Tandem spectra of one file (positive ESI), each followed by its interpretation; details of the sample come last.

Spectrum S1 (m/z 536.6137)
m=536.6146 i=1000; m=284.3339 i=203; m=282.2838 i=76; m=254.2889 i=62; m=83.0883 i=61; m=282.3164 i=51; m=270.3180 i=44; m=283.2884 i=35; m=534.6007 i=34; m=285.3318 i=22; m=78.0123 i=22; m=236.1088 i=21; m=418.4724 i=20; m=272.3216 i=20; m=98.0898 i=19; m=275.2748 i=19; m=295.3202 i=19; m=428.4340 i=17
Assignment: Ion formula probably C37H78N+. Elutes at 7.2 min.

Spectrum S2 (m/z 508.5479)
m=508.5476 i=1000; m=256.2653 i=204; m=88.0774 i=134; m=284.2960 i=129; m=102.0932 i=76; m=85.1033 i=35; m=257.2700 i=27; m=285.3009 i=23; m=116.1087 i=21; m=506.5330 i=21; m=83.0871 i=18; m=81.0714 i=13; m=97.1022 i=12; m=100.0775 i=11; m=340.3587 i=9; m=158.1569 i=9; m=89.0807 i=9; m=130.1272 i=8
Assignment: Ion formula probably C34H70NO+. This scan alone may not settle the call. Elutes at 7.3 min.

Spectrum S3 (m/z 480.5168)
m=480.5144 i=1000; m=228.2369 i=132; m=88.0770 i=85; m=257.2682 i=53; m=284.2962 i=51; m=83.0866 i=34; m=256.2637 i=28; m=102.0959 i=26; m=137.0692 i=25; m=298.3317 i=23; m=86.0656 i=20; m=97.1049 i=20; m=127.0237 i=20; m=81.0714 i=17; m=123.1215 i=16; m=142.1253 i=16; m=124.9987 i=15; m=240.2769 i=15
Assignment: Ion formula probably C32H66NO+. This scan alone may not settle the call. Elutes at 7.4 min.

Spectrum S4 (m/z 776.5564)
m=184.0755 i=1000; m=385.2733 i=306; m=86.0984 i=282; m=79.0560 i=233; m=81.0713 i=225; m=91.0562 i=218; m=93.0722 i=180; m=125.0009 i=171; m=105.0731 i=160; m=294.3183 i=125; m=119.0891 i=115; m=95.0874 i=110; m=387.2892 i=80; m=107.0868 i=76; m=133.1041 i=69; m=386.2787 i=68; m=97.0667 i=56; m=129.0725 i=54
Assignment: Ion formula probably C45H79NO7P+. This scan alone may not settle the call. Elutes at 7.6 min.

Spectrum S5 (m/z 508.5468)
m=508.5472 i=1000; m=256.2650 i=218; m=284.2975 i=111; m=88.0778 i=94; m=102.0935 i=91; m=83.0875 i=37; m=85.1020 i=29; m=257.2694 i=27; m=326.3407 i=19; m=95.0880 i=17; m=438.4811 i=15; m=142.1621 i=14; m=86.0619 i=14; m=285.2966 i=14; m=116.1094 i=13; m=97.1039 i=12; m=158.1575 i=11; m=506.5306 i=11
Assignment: Ion formula probably C34H70NO+. This scan alone may not settle the call. Elutes at 7.9 min.

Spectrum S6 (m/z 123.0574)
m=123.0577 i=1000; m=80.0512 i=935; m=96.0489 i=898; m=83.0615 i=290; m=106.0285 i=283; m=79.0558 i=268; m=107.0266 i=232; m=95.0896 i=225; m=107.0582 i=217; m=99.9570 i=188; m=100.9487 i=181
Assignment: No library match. No confident formula. Neutral losses: HNCO to 80.0512. Small ions: 83.0615 C4H7N2+. Elutes at 8.0 min.

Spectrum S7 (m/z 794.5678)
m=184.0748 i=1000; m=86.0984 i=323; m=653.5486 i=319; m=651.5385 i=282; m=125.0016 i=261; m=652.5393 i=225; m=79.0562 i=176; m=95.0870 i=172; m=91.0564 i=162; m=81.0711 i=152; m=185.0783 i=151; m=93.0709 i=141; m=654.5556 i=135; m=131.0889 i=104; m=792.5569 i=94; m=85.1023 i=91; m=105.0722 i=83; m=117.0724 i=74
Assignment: Ion formula probably C45H81NO8P+. Likely class: Glycerophospholipids. Confidence 0.87. Elutes at 8.1 min.
Peak formulas, by exact mass: m/z 654.5556 C39H77NO4P+ (C6H4O4 lost); m/z 651.5385 C43H71O4+ (C2H10NO4P lost); m/z 93.0709 C7H9+; m/z 85.1023 C6H13+; m/z 81.0711 C6H9+

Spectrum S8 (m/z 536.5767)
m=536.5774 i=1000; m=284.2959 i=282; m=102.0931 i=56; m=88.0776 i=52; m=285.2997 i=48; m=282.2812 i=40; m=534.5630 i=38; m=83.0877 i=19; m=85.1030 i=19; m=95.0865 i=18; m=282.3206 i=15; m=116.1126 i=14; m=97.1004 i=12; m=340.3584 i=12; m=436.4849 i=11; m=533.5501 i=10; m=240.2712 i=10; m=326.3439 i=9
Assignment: Ion formula probably C36H74NO+. This scan alone may not settle the call. Confidence 0.72. Elutes at 8.2 min.
Ranked candidates for C36H73NO [M+H]+: N-octadecyloctadecanamide, CCCCCCCCCCCCCCCCCCNC(=O)CCCCCCCCCCCCCCCCC 27%; 16-methyl-N-(16-methylheptadecyl)heptadecanamide, CC(C)CCCCCCCCCCCCCCCNC(=O)CCCCCCCCCCCCCCC(C)C 3%; not listed 70%
Peak formulas, by exact mass: m/z 536.5774 C36H74NO+ (precursor); m/z 340.3584 C22H46NO+ (C14H28 lost); m/z 284.2959 C18H38NO+; m/z 282.2812 C18H36NO+; m/z 97.1004 C7H13+; m/z 95.0865 C7H11+

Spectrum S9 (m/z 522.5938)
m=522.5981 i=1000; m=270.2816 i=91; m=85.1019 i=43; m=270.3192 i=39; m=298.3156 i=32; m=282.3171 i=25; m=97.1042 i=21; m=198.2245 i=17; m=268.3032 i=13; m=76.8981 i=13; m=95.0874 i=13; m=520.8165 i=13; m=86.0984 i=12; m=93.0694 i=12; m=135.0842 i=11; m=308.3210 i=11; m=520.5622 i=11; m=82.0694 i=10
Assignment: Ion formula probably C36H76N+. This scan alone may not settle the call. Elutes at 8.3 min.

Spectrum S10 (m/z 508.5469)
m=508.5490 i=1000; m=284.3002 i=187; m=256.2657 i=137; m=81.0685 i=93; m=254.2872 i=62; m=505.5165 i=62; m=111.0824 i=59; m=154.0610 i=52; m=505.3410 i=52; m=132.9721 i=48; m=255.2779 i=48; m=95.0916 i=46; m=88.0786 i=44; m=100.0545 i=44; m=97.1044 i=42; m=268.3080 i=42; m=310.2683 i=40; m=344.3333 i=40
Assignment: Ion formula probably C34H70NO+. This scan alone may not settle the call. Elutes at 8.4 min.

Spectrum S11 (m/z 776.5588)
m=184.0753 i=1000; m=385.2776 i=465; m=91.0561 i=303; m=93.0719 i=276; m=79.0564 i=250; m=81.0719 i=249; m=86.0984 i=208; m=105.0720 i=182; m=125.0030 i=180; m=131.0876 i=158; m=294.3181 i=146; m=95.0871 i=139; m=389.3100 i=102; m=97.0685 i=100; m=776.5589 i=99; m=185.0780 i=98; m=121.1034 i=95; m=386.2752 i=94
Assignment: The ion is C45H79NO7P+. Likely class: Glycerophospholipids. This scan alone may not settle the call. Confidence 0.97. Elutes at 8.6 min.
Peak formulas, by exact mass: m/z 776.5589 C45H79NO7P+ (precursor); m/z 389.3100 C28H39N+•; m/z 385.2776 C28H35N+•; m/z 294.3181 C20H40N+; m/z 184.0753 C12H10NO+

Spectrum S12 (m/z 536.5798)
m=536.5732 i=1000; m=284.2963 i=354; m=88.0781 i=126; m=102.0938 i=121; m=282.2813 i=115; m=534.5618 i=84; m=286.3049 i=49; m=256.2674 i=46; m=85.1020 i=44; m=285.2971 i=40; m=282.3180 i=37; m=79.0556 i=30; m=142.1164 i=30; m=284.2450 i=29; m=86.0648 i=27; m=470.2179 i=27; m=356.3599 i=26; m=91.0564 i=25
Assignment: Ion C36H74NO+, likely [M+H]+ of C36H73NO; structure open. Likely class: Fatty Acyls. This scan alone may not settle the call. Confidence 0.88. Elutes at 8.6 min.
Ranked candidates for C36H73NO [M+H]+: N-octadecyloctadecanamide, CCCCCCCCCCCCCCCCCCNC(=O)CCCCCCCCCCCCCCCCC 42%; CCCCCCCCCCCCCCCCCCNC(=O)CCCCCCCCCCCCCCC(C)C (in silico) 3%; not listed 55%
Peak formulas, by exact mass: m/z 536.5732 C36H74NO+ (precursor); m/z 284.2963 C18H38NO+; m/z 282.3180 C19H40N+; m/z 282.2813 C18H36NO+; m/z 85.1020 C6H13+

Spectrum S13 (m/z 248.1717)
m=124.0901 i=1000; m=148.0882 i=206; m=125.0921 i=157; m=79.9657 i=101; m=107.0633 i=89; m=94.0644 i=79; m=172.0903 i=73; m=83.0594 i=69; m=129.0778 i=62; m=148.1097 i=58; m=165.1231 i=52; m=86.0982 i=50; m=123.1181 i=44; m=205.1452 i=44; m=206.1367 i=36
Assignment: The ion is C12H19N6+. What was isolated is the M+1 isotope of that ion. Elutes at 8.7 min.

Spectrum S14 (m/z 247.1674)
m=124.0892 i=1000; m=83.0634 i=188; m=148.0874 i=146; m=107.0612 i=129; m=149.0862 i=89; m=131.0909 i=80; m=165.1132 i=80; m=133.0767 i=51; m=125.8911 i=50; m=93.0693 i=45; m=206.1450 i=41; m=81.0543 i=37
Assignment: The ion is C12H19N6+. This scan alone may not settle the call. Some main peaks are unassigned, so the spectrum may be mixed. Elutes at 8.8 min.

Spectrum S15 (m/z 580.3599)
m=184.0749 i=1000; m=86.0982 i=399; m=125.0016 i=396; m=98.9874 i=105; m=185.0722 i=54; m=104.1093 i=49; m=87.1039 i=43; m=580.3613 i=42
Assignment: Ion C28H55NO9P+, likely [M+H]+ of C28H54NO9P; structure open. Likely class: Glycerophospholipids. Confidence 0.90. Elutes at 8.8 min.

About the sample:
Source: Mus musculus
Instrument: maXis
Study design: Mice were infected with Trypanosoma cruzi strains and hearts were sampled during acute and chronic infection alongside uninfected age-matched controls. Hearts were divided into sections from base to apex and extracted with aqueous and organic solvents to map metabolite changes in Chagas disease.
Material: heart tissue
Health: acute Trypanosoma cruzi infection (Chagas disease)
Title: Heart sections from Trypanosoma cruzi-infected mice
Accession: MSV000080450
